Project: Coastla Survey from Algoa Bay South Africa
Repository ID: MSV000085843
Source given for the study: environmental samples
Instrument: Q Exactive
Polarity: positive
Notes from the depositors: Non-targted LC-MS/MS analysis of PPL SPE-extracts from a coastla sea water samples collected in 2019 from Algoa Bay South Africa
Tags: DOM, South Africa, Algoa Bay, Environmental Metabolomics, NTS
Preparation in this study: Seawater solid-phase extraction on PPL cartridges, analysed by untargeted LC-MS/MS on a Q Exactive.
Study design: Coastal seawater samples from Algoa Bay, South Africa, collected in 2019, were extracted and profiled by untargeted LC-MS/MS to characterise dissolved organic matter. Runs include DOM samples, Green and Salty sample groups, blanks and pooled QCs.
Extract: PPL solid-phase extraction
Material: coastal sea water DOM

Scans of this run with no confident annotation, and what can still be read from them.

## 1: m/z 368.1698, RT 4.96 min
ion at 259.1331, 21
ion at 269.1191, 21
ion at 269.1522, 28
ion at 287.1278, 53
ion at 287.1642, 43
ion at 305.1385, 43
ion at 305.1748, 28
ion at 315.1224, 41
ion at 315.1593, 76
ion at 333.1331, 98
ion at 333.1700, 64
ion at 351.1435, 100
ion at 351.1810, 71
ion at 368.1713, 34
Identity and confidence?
Likely formula C18H22O7 ([M+NH4]+, ion C18H26NO7+). Estimated probability 0.96.
Annotated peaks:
- 259.1331 C16H19O3+ (C2H7NO4 lost)
- 287.1278 C17H19O4+ (CH7NO3 lost)
- 305.1385 C17H21O5+ (CH5NO2 lost)
- 315.1224 C18H19O5+ (2 H2O + NH3 lost)
- 333.1331 C18H21O6+ (H2O + NH3 lost)
- 368.1713 precursor

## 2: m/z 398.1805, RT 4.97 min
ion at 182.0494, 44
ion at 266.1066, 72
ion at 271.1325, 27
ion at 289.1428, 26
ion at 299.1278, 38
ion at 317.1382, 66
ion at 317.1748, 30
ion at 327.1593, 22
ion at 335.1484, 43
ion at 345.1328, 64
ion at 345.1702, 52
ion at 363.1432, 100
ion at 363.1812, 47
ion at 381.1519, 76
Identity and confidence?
Likely formula C19H24O8 ([M+NH4]+, ion C19H28NO8+).

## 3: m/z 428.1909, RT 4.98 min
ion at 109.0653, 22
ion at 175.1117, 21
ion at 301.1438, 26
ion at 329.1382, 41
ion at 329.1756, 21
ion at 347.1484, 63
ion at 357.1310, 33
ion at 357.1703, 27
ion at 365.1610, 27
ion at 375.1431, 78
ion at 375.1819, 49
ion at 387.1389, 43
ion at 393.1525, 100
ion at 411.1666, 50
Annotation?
Likely formula C20H26O9 ([M+NH4]+, ion C20H30NO9+).

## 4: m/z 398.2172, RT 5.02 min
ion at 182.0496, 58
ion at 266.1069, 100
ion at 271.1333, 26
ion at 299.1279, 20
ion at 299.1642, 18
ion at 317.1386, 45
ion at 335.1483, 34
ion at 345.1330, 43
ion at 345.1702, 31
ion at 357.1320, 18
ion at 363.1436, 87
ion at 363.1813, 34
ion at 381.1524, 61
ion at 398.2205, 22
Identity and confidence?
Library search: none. No formula scored well. Losses from the precursor: H2O + NH3 to 363.1813.

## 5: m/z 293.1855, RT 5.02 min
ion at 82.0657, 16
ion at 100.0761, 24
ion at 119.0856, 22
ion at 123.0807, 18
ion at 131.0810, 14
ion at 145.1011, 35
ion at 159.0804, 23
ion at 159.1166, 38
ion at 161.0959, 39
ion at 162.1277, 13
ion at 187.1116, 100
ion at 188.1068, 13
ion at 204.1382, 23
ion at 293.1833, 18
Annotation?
Ion formula probably C16H25N2O3+. Estimated probability 0.82.
Annotated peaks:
- 82.0657 C5H8N+
- 100.0761 C5H10NO+ (C11H15NO2 lost)
- 119.0856 C9H11+ (C7H14N2O3 lost)
- 123.0807 C8H11O+ (C8H14N2O2 lost)
- 131.0810 C5H11N2O2+ (C11H14O lost)
- 145.1011 C11H13+ (C5H12N2O3 lost)
- 159.0804 C11H11O+ (C5H14N2O2 lost)
- 159.1166 C12H15+ (C4H10N2O3 lost)
- 161.0959 C11H13O+ (C5H12N2O2 lost)
- 162.1277 C11H16N+ (C5H9NO3 lost)
- 187.1116 C13H15O+ (C3H10N2O2 lost)
- 188.1068 C12H14NO+ (C4H11NO2 lost)
- 204.1382 C13H18NO+ (C3H7NO2 lost)
- 293.1833 precursor

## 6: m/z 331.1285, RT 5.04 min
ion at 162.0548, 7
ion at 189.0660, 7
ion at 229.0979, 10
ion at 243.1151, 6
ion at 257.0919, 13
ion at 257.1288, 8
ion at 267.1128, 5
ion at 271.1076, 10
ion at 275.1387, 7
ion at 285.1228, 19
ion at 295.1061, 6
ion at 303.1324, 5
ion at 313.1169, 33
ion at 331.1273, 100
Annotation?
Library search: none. No formula scored well. Losses from the precursor: CH2O2 to 285.1228, C2H4O2 to 271.1076, CH2O2 + H2O to 267.1128, C2H2O3 to 257.1288.

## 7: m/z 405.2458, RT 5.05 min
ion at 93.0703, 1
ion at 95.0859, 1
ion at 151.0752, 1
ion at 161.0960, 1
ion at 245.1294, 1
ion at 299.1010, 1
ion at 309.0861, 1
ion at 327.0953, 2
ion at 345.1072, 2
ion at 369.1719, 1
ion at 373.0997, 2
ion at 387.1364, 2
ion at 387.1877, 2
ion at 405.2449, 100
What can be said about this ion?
Ion formula probably C18H38NaO8+. This ion alone may not settle the call.

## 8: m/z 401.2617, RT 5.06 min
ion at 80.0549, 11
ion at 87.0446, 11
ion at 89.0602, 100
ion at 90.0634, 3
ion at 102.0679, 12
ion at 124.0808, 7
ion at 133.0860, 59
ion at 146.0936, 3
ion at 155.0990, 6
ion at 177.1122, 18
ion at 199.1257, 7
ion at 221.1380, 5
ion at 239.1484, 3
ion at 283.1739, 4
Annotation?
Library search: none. No formula scored well. Small ions: 133.0860 C6H13O3+, 89.0602 C4H9O2+, 87.0446 C4H7O2+.

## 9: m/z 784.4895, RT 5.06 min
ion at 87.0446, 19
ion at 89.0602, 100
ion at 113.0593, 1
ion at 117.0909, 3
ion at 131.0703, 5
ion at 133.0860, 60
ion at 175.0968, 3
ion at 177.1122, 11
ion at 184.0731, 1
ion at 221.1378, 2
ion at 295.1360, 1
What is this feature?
Likely HO-PEG17-OH, OCCOCCOCCOCCOCCOCCOCCOCCOCCOCCOCCOCCOCCOCCOCCOCCOCCO (C34H70O18, [M+NH4]+). Estimated probability 0.87.
Annotated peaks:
- 87.0446 C4H7O2+
- 89.0602 C4H9O2+
- 131.0703 C6H11O3+
- 133.0860 C6H13O3+
- 177.1122 C8H17O4+
Ranked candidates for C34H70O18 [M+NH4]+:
- HO-PEG17-OH, OCCOCCOCCOCCOCCOCCOCCOCCOCCOCCOCCOCCOCCOCCOCCOCCOCCO: 0.87
- not listed: 0.13

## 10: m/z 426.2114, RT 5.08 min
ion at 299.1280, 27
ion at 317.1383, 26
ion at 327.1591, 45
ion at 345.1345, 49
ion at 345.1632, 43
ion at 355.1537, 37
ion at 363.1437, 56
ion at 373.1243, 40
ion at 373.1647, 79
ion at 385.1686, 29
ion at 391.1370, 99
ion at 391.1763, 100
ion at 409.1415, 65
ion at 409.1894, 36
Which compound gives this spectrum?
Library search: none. No formula scored well. Losses from the precursor: H2O + NH3 to 391.1763.

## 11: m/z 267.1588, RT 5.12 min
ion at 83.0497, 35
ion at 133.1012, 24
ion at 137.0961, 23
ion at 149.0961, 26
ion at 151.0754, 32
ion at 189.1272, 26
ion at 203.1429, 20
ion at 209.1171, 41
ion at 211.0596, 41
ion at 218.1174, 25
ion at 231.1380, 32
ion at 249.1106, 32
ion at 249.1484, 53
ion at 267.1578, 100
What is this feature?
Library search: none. No formula scored well. Losses from the precursor: H2O to 249.1484, 2 H2O to 231.1380, CH2O2 + H2O to 203.1429. Small ions: 149.0961 C10H13O+, 137.0961 C9H13O+, 133.1012 C10H13+, 83.0497 C5H7O+.

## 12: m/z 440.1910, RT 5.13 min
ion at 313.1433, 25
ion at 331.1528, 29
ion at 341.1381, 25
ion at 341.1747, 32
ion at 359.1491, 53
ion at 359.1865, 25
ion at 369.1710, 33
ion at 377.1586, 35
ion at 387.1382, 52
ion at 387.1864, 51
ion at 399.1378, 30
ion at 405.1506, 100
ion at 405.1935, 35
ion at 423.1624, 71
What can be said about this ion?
Composition C21H30NO9+; not identified further. A better scan would help confirm this.

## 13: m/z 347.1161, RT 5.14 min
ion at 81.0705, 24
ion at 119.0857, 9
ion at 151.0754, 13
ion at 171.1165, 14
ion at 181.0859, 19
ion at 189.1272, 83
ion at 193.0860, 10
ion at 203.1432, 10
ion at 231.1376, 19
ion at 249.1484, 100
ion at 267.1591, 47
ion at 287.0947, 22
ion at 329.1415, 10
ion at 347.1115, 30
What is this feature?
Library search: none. No formula scored well. Losses from the precursor: SO3 to 267.1591. Small ions: 119.0857 C9H11+, 81.0705 C6H9+.

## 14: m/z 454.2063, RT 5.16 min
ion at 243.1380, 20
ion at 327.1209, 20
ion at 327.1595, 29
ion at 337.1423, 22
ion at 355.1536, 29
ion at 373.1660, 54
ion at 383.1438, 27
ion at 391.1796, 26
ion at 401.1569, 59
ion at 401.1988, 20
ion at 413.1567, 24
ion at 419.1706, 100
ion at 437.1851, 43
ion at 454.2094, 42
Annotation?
Likely formula C22H28O9 ([M+NH4]+, ion C22H32NO9+).

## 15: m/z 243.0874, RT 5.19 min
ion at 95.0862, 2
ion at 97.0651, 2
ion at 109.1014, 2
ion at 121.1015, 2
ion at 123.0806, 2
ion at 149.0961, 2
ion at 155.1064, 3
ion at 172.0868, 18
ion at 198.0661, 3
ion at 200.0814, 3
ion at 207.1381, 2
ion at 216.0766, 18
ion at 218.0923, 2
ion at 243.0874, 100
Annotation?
Likely lumichrome, Cc1cc2nc3[nH]c(=O)[nH]c(=O)c3nc2cc1C or a close isomer (C12H10N4O2, [M+H]+). Estimated probability 0.87.
Annotated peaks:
- 172.0868 C10H10N3+ (C2HNO2 lost)
- 198.0661 C11H8N3O+ (CH3NO lost)
- 200.0814 C11H10N3O+ (HNCO lost)
- 216.0766 C11H10N3O2+ (HCN lost)
- 243.0874 precursor

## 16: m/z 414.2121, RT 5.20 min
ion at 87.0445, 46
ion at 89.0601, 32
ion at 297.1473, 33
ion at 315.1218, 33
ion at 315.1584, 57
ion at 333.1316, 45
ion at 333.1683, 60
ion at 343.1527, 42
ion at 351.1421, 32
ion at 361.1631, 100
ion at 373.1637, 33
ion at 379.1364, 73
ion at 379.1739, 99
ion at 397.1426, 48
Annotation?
Composition C20H32NO8+; not identified further. A better scan would help confirm this.

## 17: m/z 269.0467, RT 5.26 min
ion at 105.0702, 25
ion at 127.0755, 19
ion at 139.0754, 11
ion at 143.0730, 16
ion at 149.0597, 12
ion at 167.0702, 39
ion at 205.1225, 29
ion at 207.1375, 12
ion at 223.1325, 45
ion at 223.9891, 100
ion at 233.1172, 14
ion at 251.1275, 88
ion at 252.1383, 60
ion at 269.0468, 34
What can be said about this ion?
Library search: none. No formula scored well. Losses from the precursor: C2H7N to 223.9891. Small ions: 127.0755 C7H11O2+, 105.0702 C8H9+.

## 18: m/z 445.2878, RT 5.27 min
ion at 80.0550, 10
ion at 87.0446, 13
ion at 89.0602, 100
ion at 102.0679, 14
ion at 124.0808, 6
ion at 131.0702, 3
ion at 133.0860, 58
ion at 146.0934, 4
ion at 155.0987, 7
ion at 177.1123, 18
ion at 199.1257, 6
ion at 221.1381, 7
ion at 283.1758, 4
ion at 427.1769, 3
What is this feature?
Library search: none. No formula scored well. Small ions: 133.0860 C6H13O3+, 89.0602 C4H9O2+, 87.0446 C4H7O2+.

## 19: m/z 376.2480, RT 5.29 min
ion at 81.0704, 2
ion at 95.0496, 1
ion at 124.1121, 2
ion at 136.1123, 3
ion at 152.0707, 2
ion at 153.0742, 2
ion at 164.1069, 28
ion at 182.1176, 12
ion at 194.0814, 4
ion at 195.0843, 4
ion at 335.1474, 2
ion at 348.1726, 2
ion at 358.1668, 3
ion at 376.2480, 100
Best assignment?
Likely formula C22H33NO4 ([M+H]+, ion C22H34NO4+). Estimated probability 0.72.
Annotated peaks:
- 81.0704 C6H9+
- 95.0496 C6H7O+
- 124.1121 C8H14N+
- 136.1123 C9H14N+
- 152.0707 C8H10NO2+
- 164.1069 C10H14NO+
- 182.1176 C10H16NO2+ (C12H18O2 lost)
- 194.0814 C10H12NO3+ (C12H22O lost)
- 376.2480 precursor

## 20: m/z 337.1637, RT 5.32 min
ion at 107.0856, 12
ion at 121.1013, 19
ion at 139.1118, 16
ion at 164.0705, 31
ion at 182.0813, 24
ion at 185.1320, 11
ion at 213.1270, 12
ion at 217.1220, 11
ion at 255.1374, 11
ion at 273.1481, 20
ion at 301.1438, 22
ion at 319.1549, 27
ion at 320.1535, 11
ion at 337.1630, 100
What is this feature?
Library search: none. No formula scored well. Losses from the precursor: H2O to 319.1549, 2 H2O to 301.1438, CH2O2 + H2O to 273.1481. Small ions: 139.1118 C9H15O+, 121.1013 C9H13+, 107.0856 C8H11+.

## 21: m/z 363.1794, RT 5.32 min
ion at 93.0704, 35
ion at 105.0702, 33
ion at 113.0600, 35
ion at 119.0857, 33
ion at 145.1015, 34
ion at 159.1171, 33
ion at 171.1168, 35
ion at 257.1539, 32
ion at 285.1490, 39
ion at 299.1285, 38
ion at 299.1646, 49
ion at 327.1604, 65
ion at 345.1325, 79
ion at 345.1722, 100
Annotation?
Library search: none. No formula scored well. Losses from the precursor: 2 H2O to 327.1604, CH2O2 + H2O to 299.1646. Small ions: 171.1168 C13H15+, 159.1171 C12H15+, 145.1015 C11H13+, 119.0857 C9H11+, 113.0600 C6H9O2+, 105.0702 C8H9+, 93.0704 C7H9+.

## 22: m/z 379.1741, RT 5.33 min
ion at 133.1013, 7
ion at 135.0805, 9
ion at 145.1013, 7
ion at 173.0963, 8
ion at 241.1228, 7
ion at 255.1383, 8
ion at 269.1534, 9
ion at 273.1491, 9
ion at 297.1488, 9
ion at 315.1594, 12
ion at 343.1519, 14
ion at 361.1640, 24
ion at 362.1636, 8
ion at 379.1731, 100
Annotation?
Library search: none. No formula scored well. Losses from the precursor: H2O to 361.1640, CH2O2 + H2O to 315.1594. Small ions: 145.1013 C11H13+, 135.0805 C9H11O+, 133.1013 C10H13+.

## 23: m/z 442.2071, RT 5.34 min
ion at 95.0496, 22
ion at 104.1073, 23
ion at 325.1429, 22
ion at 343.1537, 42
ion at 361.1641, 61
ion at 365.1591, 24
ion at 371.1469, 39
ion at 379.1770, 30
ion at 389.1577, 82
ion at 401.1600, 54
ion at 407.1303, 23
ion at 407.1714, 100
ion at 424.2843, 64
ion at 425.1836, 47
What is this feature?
Composition C21H32NO9+; not identified further.

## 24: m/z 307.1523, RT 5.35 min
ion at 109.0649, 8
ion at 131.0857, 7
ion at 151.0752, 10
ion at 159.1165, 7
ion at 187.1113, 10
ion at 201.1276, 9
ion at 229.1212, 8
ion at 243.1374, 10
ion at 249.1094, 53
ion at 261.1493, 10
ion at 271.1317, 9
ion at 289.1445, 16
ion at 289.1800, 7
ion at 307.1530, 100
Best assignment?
Likely formula C15H24O5 ([M+Na]+, ion C15H24NaO5+). Estimated probability 0.71.
Annotated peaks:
- 109.0649 C7H9O+ (C8H15NaO4 lost)
- 131.0857 C10H11+ (C5H13NaO5 lost)
- 151.0752 C9H11O2+ (C6H13NaO3 lost)
- 159.1165 C12H15+ (C3H9NaO5 lost)
- 187.1113 C13H15O+ (C2H9NaO4 lost)
- 201.1276 C14H17O+ (CH7NaO4 lost)
- 229.1212 C13H18NaO2+ (C2H6O3 lost)
- 249.1094 C12H18NaO4+ (C3H6O lost)
- 307.1530 precursor

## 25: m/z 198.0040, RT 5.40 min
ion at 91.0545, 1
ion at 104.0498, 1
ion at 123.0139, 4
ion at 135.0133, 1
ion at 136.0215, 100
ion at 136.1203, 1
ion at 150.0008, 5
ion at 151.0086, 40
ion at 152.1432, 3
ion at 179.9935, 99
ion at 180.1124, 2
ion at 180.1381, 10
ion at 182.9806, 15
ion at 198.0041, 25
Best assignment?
Likely formula C8H7NOS2 ([M+H]+, ion C8H8NOS2+). Estimated probability 0.89.
Annotated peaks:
- 136.0215 C7H6NS+ (CH2OS lost)
- 150.0008 C7H4NOS+ (CH4S lost)
- 151.0086 C7H5NOS+•
- 179.9935 C8H6NS2+ (H2O lost)
- 182.9806 C7H5NOS2+•
- 198.0041 precursor
Ranked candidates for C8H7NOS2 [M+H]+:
- 2-methylsulfinyl-1,3-benzothiazole, CS(=O)c1nc2ccccc2s1 (in silico): 0.21
- not listed: 0.79

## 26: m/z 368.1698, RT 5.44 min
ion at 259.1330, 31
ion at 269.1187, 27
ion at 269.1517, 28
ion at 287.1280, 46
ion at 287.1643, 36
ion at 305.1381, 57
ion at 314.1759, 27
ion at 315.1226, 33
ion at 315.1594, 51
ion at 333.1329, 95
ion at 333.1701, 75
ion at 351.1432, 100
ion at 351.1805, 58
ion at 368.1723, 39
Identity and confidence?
Likely formula C18H22O7 ([M+NH4]+, ion C18H26NO7+). Estimated probability 0.96.
Annotated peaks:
- 259.1330 C16H19O3+ (C2H7NO4 lost)
- 269.1187 C17H17O3+ (CH9NO4 lost)
- 287.1280 C17H19O4+ (CH7NO3 lost)
- 305.1381 C17H21O5+ (CH5NO2 lost)
- 315.1226 C18H19O5+ (2 H2O + NH3 lost)
- 368.1723 precursor

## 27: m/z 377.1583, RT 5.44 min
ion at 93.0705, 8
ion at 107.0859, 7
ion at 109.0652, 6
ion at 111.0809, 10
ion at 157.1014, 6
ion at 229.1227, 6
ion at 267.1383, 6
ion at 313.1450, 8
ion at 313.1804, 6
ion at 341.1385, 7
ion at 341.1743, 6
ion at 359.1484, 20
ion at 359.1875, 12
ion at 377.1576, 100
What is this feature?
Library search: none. No formula scored well. Losses from the precursor: H2O to 359.1484, 2 H2O to 341.1385. Small ions: 157.1014 C12H13+, 111.0809 C7H11O+, 109.0652 C7H9O+, 107.0859 C8H11+, 93.0705 C7H9+.

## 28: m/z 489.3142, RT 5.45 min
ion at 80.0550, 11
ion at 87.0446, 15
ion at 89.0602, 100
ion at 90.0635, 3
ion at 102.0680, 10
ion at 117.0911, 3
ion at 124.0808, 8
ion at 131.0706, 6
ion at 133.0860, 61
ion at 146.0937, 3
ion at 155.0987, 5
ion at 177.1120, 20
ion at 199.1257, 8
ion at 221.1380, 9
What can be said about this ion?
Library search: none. No formula scored well. Small ions: 133.0860 C6H13O3+, 131.0706 C6H11O3+, 89.0602 C4H9O2+, 87.0446 C4H7O2+.

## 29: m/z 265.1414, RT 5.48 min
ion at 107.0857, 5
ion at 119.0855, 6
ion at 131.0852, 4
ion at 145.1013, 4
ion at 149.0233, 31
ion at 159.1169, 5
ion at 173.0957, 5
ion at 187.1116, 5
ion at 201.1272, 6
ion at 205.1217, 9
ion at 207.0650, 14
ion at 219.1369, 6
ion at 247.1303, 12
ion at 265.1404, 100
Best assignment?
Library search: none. No formula scored well. Losses from the precursor: CH2O2 to 219.1369, C2H4O2 to 205.1217. Small ions: 149.0233 C8H5O3+, 107.0857 C8H11+.
